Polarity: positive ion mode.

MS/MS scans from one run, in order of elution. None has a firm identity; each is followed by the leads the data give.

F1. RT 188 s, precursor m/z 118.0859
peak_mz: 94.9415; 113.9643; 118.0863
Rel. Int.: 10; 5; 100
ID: Tentative composition C5H12NO2+.

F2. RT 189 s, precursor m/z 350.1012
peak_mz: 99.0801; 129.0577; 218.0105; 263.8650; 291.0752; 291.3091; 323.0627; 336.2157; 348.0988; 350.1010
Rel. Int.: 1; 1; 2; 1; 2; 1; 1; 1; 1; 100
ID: Ion formula C18H17NNaO5+; adduct and structure open. This ion alone may not settle the call.

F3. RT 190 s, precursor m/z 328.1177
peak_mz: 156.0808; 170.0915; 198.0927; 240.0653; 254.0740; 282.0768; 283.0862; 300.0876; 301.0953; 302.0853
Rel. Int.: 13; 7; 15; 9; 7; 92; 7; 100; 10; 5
label: C11H10N+; -; -; C14H10NO3+ loss of C4H8O2; -; C16H12NO4+ loss of C2H6O; -; C16H14NO5+ loss of C2H4; -; -
ID: Ion C18H18NO5+, likely [M+H]+ of C18H17NO5; structure open. (p = 0.89)

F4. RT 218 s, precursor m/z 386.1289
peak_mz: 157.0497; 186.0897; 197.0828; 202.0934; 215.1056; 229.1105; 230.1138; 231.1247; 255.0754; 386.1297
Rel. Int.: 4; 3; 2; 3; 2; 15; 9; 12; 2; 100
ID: Ion C18H20N5O3S+, likely [M+H]+ of C18H19N5O3S; structure open.

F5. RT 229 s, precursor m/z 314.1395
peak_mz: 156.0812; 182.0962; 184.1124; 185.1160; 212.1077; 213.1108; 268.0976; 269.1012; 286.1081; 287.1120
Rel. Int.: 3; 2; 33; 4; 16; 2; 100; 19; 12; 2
label: -; -; C13H14N+; -; C14H14NO+; -; C16H14NO3+ loss of C2H6O; -; C16H16NO4+ loss of C2H4; -
ID: [M+H]+ of C18H19NO4, probably Coumarin 314, CCOC(=O)c1cc2cc3c4c(c2oc1=O)CCCN4CCC3. (p = 0.88).
Structure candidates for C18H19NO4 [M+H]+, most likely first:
  Coumarin 314, CCOC(=O)c1cc2cc3c4c(c2oc1=O)CCCN4CCC3 88%
  none of these 12%

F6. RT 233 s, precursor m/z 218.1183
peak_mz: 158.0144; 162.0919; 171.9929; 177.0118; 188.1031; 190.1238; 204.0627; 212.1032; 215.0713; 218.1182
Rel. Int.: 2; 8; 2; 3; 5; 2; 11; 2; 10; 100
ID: Ion C13H16NO2+, likely [M+H]+ of C13H15NO2; structure open.

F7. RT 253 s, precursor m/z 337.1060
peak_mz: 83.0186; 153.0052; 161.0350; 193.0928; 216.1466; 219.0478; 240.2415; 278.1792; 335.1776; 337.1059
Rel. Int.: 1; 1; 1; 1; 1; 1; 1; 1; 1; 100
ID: Tentative composition C18H18NaO5+. This ion alone may not settle the call.

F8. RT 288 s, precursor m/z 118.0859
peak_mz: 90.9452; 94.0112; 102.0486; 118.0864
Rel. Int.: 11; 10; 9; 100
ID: Tentative composition C5H12NO2+.
